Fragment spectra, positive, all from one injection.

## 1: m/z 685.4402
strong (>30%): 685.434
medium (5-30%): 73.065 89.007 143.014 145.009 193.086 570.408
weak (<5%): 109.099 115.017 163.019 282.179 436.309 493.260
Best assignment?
Composition C42H63NaO4P+; not identified further. Another ion of the same compound would help confirm this. Retention time: 10.8 min.

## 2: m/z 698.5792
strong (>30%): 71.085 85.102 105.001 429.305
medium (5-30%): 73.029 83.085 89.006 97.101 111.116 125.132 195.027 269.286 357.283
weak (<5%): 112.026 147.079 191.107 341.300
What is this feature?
By mass alone: 125.132 C9H17+, 111.116 C8H15+, 97.101 C7H13+, 85.102 C6H13+, 83.085 C6H11+, 73.029 C3H5O2+, 71.085 C5H11+. Retention time: 13.0 min.

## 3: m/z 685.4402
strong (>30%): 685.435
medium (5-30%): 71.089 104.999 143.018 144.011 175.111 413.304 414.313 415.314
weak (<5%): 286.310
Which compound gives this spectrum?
Ion formula probably C42H63NaO4P+. Another ion of the same compound would help confirm this. Retention time: 12.5 min.

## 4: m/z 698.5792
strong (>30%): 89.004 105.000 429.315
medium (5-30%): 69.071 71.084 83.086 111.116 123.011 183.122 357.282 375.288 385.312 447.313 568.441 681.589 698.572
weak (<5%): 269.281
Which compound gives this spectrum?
By mass alone: 111.116 C8H15+, 83.086 C6H11+, 71.084 C5H11+. Retention time: 13.0 min.

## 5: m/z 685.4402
strong (>30%): 415.305 685.434 [C42H63NaO4P+ precursor]
medium (5-30%): 115.019 143.014 144.018 413.314 [C22H47NaO3P+] 414.306 535.300 [C33H44O4P+]
weak (<5%): 145.013 650.293
Which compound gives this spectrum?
Composition C42H63NaO4P+; not identified further. Another ion of the same compound would help confirm this. Retention time: 10.8 min.

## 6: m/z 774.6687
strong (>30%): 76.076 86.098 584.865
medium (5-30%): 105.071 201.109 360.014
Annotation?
Ion formula probably C48H88NO6+. Retention time: 12.8 min.

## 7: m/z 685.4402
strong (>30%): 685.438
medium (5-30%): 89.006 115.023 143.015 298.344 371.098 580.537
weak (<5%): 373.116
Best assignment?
Composition C42H63NaO4P+; not identified further. Another ion of the same compound would help confirm this. Retention time: 12.2 min.

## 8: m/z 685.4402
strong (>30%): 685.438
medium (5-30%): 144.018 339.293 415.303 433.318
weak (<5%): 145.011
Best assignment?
Composition C42H63NaO4P+; not identified further. Another ion of the same compound would help confirm this. Retention time: 13.4 min.

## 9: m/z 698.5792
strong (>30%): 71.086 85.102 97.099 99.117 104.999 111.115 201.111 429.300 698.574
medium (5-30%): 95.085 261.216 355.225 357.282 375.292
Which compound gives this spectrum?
By mass alone: 99.117 C7H15+, 95.085 C7H11+, 85.102 C6H13+, 71.086 C5H11+. Retention time: 12.1 min.

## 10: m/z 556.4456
strong (>30%): 89.060 [C4H9O2+]
medium (5-30%): 79.051 83.049 [C5H7O+] 85.029 [C4H5O2+] 87.042 111.043 125.059 [C7H9O2+] 139.075 [C8H11O2+] 177.109 183.101 [C10H15O3+] 185.093 201.114 [C13H15NO+•] 229.140 353.219 371.219
weak (<5%): 97.030
What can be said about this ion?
Ion formula probably C28H62NO9+. Likely class: Organooxygen compounds. Retention time: 10.6 min.
Candidates for C28H58O9 [M+NH4]+, with the chance of each: Octaethylene glycol monododecyl ether, CCCCCCCCCCCCOCCOCCOCCOCCOCCOCCOCCOCCO (0.41); something else (0.59)

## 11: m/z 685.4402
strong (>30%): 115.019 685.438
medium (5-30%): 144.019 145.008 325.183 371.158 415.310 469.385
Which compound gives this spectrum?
Ion formula probably C42H63NaO4P+. Another ion of the same compound would help confirm this. Retention time: 12.8 min.

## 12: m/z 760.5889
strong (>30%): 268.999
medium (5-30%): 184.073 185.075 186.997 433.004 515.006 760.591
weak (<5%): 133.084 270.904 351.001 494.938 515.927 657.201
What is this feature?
Ion formula probably C42H83NO8P+. Retention time: 13.7 min.

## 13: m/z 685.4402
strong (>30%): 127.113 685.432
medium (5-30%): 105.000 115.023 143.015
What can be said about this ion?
Composition C42H63NaO4P+; not identified further. Another ion of the same compound would help confirm this. Retention time: 11.3 min.

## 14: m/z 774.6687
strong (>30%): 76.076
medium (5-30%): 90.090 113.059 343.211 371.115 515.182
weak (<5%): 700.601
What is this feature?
By mass alone: 90.090 C4H12NO+, 76.076 C3H10NO+. Retention time: 11.8 min.

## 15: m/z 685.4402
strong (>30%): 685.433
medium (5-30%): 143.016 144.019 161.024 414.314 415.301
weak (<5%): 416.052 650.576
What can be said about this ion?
Ion formula probably C42H63NaO4P+. Another ion of the same compound would help confirm this. Retention time: 11.4 min.

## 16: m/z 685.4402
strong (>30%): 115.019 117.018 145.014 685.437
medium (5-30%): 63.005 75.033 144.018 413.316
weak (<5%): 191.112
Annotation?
Composition C42H63NaO4P+; not identified further. Another ion of the same compound would help confirm this. Retention time: 11.9 min.

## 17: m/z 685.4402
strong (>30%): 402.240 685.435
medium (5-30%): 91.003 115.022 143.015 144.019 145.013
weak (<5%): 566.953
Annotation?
Composition C42H63NaO4P+; not identified further. Another ion of the same compound would help confirm this. Retention time: 12.5 min.

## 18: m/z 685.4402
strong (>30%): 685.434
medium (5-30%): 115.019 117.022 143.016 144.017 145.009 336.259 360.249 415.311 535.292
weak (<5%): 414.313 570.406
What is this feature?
Composition C42H63NaO4P+; not identified further. Another ion of the same compound would help confirm this. Retention time: 10.5 min.

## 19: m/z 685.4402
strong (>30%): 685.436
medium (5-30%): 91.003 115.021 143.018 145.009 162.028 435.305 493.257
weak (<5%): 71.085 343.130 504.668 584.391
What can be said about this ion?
Composition C42H63NaO4P+; not identified further. Another ion of the same compound would help confirm this. Retention time: 11.1 min.

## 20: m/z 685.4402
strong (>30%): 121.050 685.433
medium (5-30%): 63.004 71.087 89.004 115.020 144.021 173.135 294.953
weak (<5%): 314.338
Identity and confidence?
Ion formula probably C42H63NaO4P+. Another ion of the same compound would help confirm this. Retention time: 12.8 min.

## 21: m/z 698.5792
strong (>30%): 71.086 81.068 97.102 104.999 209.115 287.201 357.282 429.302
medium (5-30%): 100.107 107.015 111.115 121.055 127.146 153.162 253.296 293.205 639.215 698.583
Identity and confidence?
By mass alone: 97.102 C7H13+, 71.086 C5H11+. Retention time: 13.3 min.

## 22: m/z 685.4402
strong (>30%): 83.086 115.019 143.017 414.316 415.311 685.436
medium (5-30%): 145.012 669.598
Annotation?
Ion formula probably C42H63NaO4P+. Another ion of the same compound would help confirm this. Retention time: 11.9 min.

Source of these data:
MS platform: 6560 Q-TOF LC/MS
Study design: Untargeted LC-HRMS lipidomics platform applied to zebrafish liver tissue.
Preparation in this study: Lipid extraction of zebrafish liver; LC-MS/MS on an Agilent 6560 ion mobility Q-TOF, MS2 acquisition of pooled QC samples.
Run type: pooled QC
Data set: Lipidomics of zebrafish liver tissues
Tags: lipidomics
Repository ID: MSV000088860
